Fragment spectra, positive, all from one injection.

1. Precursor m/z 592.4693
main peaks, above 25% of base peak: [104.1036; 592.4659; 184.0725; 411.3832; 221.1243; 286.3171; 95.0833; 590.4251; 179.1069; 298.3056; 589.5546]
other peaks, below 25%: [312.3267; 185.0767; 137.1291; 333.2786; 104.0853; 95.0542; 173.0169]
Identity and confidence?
Ion formula probably C32H67NO6P+. Some main peaks are unassigned, so the spectrum may be mixed. Eluted at 9.6 min.

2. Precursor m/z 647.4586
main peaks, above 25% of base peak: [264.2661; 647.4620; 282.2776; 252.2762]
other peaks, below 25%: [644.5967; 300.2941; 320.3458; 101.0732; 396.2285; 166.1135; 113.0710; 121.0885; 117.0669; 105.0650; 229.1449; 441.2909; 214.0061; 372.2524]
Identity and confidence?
By mass alone: 113.0710 C5H9N2O+, 105.0650 C3H9N2O2+. Eluted at 11.7 min.

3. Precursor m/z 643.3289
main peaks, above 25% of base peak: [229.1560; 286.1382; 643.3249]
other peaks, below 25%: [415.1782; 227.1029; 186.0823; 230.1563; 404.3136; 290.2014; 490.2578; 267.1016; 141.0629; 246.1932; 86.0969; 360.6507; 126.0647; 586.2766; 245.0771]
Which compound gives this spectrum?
By mass alone: 86.0969 C5H12N+. Eluted at 3.3 min.

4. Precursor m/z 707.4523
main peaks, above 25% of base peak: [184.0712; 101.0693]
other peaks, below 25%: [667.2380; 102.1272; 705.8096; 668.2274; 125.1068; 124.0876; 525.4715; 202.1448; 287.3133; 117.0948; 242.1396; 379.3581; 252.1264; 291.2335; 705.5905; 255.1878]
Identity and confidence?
By mass alone: 125.1068 C7H13N2+, 102.1272 C6H16N+. Eluted at 12.1 min.

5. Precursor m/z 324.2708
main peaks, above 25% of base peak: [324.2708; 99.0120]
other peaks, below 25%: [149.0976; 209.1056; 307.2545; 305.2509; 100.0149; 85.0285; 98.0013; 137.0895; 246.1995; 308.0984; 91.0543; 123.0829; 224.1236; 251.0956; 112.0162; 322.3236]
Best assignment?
By mass alone: 91.0543 C7H7+, 85.0285 C4H5O2+. Eluted at 11.5 min.

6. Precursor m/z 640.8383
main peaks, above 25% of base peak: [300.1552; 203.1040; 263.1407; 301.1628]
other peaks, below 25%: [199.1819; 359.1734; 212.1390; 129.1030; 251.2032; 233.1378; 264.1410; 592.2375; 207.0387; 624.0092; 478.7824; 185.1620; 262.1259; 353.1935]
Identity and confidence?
Precursor loses C6H10O5 to 478.7824. By mass alone: 129.1030 C6H13N2O+. Eluted at 4.2 min.

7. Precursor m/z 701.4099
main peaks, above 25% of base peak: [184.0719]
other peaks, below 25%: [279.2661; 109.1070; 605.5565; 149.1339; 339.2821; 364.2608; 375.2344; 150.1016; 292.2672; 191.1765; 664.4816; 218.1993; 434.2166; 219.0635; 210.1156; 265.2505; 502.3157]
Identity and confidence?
By mass alone: 150.1016 C8H12N3+. Eluted at 11.0 min.

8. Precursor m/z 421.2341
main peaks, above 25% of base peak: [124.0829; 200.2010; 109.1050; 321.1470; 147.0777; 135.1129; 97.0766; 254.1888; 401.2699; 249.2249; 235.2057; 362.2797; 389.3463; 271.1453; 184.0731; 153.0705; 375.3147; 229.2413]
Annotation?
By mass alone: 97.0766 C5H9N2+. Eluted at 13.0 min.

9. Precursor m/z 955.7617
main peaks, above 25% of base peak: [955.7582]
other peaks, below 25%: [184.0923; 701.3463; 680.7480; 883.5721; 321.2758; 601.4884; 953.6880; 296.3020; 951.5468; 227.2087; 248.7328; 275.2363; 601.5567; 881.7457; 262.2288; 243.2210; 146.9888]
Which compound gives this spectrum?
Ion formula probably C57H104NaO9+. Another ion of the same compound would help confirm this. Eluted at 11.7 min.

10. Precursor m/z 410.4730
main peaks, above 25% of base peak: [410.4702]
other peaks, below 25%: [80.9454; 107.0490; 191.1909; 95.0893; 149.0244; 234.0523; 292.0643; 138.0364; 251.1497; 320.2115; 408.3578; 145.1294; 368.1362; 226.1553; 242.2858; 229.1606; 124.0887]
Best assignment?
Ion formula probably C28H60N+. A better scan would help confirm this. Some main peaks are unassigned, so the spectrum may be mixed. Eluted at 12.6 min.

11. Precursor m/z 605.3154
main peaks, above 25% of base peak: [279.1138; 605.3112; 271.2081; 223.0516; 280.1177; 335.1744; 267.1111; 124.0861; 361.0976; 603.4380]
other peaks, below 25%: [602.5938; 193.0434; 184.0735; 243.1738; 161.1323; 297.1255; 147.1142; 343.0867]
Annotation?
Peaks explained: 361.0976 C15H23O6P2+, 335.1744 C12H33O6P2+, 279.1138 C15H20O3P+, 243.1738 C17H23O+, 223.0516 C11H12O3P+, 161.1323 C12H17+. [M+H]+ of C33H50O6P2; best candidate, uncertain: Bis (2,4-di-tert-butylphenyl) pentaerythritol diphosphite, CC(C)(C)c1ccc(OP2OCC3(CO2)COP(Oc2ccc(C(C)(C)C)cc2C(C)(C)C)OC3)c(C(C)(C)C)c1. Eluted at 11.5 min.

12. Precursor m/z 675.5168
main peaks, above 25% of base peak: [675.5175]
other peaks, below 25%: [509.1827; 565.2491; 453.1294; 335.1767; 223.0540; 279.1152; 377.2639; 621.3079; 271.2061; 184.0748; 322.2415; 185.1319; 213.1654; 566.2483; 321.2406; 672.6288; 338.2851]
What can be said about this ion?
Ion formula probably C39H72NaO7+. Another ion of the same compound would help confirm this. Eluted at 9.9 min.

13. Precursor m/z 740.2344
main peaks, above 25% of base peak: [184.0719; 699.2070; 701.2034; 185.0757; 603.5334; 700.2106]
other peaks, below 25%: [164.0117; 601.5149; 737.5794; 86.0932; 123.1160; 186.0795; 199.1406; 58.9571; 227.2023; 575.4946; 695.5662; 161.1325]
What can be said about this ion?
By mass alone: 161.1325 C12H17+, 123.1160 C9H15+. Eluted at 10.5 min.

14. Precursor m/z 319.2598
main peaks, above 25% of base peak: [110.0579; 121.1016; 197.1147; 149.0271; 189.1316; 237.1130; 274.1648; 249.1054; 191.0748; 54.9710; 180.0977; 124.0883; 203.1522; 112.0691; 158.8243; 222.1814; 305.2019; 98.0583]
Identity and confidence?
Not annotated. Eluted at 11.3 min.

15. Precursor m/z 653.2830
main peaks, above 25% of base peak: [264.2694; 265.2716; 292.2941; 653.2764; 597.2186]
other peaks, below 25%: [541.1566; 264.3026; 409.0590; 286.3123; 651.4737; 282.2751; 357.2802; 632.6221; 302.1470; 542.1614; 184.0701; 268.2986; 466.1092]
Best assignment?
Precursor loses C4H8 to 597.2186. Eluted at 9.4 min.

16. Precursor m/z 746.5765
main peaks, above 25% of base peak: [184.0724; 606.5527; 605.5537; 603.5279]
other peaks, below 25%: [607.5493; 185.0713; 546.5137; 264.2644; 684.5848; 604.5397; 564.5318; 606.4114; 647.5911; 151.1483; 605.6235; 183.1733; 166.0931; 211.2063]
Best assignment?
Precursor loses C2H8NO4P to 605.5537. By mass alone: 151.1483 C11H19+. Eluted at 12.2 min.

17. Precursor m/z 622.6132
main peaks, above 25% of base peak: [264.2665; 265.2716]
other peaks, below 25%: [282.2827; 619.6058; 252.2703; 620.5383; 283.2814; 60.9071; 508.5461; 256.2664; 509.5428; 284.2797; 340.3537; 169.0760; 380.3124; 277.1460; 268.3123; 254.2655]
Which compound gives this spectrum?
Main product ions: 508.5461 C34H70NO+, 264.2665 C18H34N+. Ion C40H80NO3+, likely [M+H]+ of C40H79NO3; structure open. Eluted at 10.6 min.

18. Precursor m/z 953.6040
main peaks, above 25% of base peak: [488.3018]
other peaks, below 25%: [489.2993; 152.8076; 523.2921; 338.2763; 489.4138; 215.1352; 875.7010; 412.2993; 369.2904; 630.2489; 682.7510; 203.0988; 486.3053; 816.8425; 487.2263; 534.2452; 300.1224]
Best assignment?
Ion formula C52H86N2NaO12+; adduct and structure open. A better scan would help confirm this. Eluted at 5.0 min.
Ranked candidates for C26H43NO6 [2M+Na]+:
- glycocholic acid, CC(CCC(=O)NCC(=O)O)C1CCC2C3C(O)CC4CC(O)CCC4(C)C3CC(O)C12C (0.16)
- glycohyocholic acid, CC(CCC(=O)NCC(=O)O)C1CCC2C3C(O)C(O)C4CC(O)CCC4(C)C3CCC12C (0.10)
- other (0.74)

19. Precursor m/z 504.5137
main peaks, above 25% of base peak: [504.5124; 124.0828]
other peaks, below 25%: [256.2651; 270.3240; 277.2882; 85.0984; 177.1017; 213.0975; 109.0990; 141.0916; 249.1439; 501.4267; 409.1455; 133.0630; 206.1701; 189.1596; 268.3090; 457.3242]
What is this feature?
Ion formula probably C32H67NNaO+. Another ion of the same compound would help confirm this. Some main peaks are unassigned, so the spectrum may be mixed. Eluted at 12.6 min.

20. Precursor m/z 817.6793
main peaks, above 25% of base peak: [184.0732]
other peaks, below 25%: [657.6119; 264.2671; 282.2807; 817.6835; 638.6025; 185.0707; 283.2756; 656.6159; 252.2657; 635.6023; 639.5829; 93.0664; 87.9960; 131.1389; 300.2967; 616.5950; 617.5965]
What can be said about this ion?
A weak lead: PC O-38:2, C46H90NO7P, [M+NH4]+. Eluted at 11.9 min.

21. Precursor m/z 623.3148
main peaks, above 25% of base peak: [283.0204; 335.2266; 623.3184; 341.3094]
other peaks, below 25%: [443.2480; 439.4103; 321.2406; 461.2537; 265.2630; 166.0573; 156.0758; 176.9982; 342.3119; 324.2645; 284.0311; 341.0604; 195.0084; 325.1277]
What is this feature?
Precursor loses C6H12O6 to 443.2480. Ion formula probably C27H53NaO12P+. A better scan would help confirm this. Eluted at 7.1 min.

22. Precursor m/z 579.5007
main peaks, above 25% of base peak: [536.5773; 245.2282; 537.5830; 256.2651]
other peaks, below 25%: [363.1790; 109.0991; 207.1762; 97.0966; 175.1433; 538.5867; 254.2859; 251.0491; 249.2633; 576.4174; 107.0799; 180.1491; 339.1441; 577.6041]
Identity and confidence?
Ion formula probably C36H67O5+. A better scan would help confirm this. Some main peaks are unassigned, so the spectrum may be mixed. Eluted at 10.8 min.

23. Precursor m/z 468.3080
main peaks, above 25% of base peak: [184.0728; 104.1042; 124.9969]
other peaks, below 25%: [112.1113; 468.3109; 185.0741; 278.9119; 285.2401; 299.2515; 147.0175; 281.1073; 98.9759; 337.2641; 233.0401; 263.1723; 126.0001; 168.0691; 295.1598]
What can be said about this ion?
Ion formula probably C22H47NO7P+. A better scan would help confirm this. Eluted at 6.2 min.

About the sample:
Study organism: Pseudomonas aeruginosa group
Mass spectrometer: maXis
Health: cystic fibrosis
Material: sputum culture in artificial CF medium
Setting: pH 7.5
Dataset: WinCF pH Experiments
Accession: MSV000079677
